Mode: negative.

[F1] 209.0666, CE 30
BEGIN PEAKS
	209.066|100% precursor
	194.043|20% C7H6N4O3-•
	165.054|3% C7H7N3O2-•
	124.050|2% C5H6N3O-
	200.817|2%
	123.007|1%
	137.021|1%
	137.059|1%
	181.048|1%
	165.101|1%
	99.007|1% C4H3O3-
	123.044|1%
	85.027|1%
	62.997|1%
	63.055|1%
END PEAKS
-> Likely 1,3,7-trimethyluric acid, Cn1c(=O)c2c(nc(O)n2C)n(C)c1=O (C8H10N4O3, [M-H]-). Likely class: Imidazopyrimidines. The spectrum may be mixed. It comes off at 2.1 min.
Chance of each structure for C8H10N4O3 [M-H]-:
  72% 1,3,7-trimethyluric acid, Cn1c(=O)c2c(nc(O)n2C)n(C)c1=O
  4% 1,7,9-trimethyl-3H-purine-2,6,8-trione, Cn1c(=O)[nH]c2c(c1=O)n(C)c(=O)n2C
  3% 1,3,9-trimethyluric acid, Cn1c(=O)c2[nH]c(=O)n(C)c2n(C)c1=O
  21% not listed

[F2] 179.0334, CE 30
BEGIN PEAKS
	135.043|100% C8H7O2-
	179.033|34% precursor
END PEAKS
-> Tentative composition C9H7O4-. This scan alone may not settle the call. It comes off at 2.1 min.

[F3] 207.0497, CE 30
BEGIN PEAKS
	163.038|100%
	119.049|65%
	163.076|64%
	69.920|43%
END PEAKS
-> The ion is C7H11O7-. This scan alone may not settle the call. It comes off at 2.2 min.

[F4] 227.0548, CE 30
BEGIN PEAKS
	59.012|100% C2H3O2-
	167.033|51% C8H7O4-
	227.054|40% precursor
	139.074|6% C8H11O2-
	123.007|5%
	90.109|5%
END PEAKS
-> The ion is C10H11O6-. This scan alone may not settle the call. It comes off at 2.2 min.

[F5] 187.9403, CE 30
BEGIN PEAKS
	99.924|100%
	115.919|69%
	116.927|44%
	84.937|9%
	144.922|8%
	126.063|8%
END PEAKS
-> Likely inorganic or metal-containing ion. It comes off at 2.1 min.

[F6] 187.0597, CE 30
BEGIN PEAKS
	187.060|100% precursor
	143.070|35% C7H11O3-
	125.059|32% C7H9O2-
	99.924|24%
	59.012|10%
	125.096|7%
	61.976|6%
END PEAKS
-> Likely formula C8H12O5 ([M-H]-, ion C8H11O5-). This scan alone may not settle the call. It comes off at 2.1 min.

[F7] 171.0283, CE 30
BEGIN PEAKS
	171.028|100% precursor
	127.038|87% C6H7O3-
	97.064|32%
	153.018|28% C7H5O4-
	83.049|28% C5H7O-
	109.028|18% C6H5O2-
	65.038|17% C5H5-
	123.043|7%
	134.864|7%
	136.861|5%
	99.043|5% C5H7O2-
	127.075|2%
END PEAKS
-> Likely formula C7H8O5 ([M-H]-, ion C7H7O5-). The spectrum may be mixed. It comes off at 2.1 min.
Chance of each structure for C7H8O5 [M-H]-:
  7% 3,4,5-trihydroxycyclohexa-1,3-diene-1-carboxylic acid, O=C(O)C1=CC(O)=C(O)C(O)C1
  7% 3,4-dihydroxy-5-oxocyclohex-3-ene-1-carboxylic acid, O=C1CC(C(=O)O)CC(O)=C1O
  5% 3-dehydroshikimate, O=C(O)C1=CC(=O)C(O)C(O)C1
  81% not listed

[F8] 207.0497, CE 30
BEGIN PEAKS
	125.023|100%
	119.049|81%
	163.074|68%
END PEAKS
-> The ion is C7H11O7-. This scan alone may not settle the call. It comes off at 2.2 min.

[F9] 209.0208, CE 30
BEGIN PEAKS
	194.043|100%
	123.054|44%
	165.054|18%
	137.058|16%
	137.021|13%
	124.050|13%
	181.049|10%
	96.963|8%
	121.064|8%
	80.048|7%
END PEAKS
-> Tentative composition C7H10ClO5-. This ion alone may not settle the call. The spectrum may be mixed. It comes off at 2.2 min.

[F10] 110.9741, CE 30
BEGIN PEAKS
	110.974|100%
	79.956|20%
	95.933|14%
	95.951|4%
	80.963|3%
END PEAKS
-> Likely inorganic or metal-containing ion. It comes off at 2.2 min.

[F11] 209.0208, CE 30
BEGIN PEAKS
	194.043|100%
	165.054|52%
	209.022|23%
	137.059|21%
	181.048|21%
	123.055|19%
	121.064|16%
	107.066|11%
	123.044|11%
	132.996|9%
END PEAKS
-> Tentative composition C7H10ClO5-. This ion alone may not settle the call. It comes off at 2.1 min.

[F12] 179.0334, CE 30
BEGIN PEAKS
	135.043|100% C8H7O2-
	179.033|32% precursor
END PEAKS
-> Likely formula C9H8O4 ([M-H]-, ion C9H7O4-). This scan alone may not settle the call. It comes off at 2.2 min.
Chance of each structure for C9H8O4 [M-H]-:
  28% Caffeic acid, O=C(O)C=Cc1ccc(O)c(O)c1
  5% COC(=O)c1ccc(C(=O)O)cc1
  5% 2,3-Dihydroxycinnamic acid, O=C(O)C=Cc1cccc(O)c1O
  62% not listed

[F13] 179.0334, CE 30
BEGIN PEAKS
	135.043|100% C8H7O2-
	179.033|31% precursor
END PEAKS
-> Likely formula C9H8O4 ([M-H]-, ion C9H7O4-). This scan alone may not settle the call. It comes off at 2.2 min.
Chance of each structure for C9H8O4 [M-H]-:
  28% Caffeic acid, O=C(O)C=Cc1ccc(O)c(O)c1
  5% COC(=O)c1ccc(C(=O)O)cc1
  5% 2,3-Dihydroxycinnamic acid, O=C(O)C=Cc1cccc(O)c1O
  62% not listed

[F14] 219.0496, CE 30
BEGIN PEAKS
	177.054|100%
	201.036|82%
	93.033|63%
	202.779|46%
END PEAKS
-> Tentative composition C8H11O7-. Much of the strong signal is not assigned to this ion. It comes off at 2.1 min.

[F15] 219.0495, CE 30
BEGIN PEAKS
	173.044|100% C7H9O5-
	93.033|65% C6H5O-
	199.041|47%
	219.048|18% precursor
	201.064|18%
	56.939|11%
	136.827|10%
	168.925|10%
END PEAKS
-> Tentative composition C8H11O7-. It comes off at 2.1 min.

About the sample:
Organism or sample type: Homo sapiens
Acquired on: Thermo Q Exactive Plus Orbitrap
Material: jejunum lumen supernatant
Method: HILIC, negative mode
Time: time point 14
Sample: factor: Time point 14
Study: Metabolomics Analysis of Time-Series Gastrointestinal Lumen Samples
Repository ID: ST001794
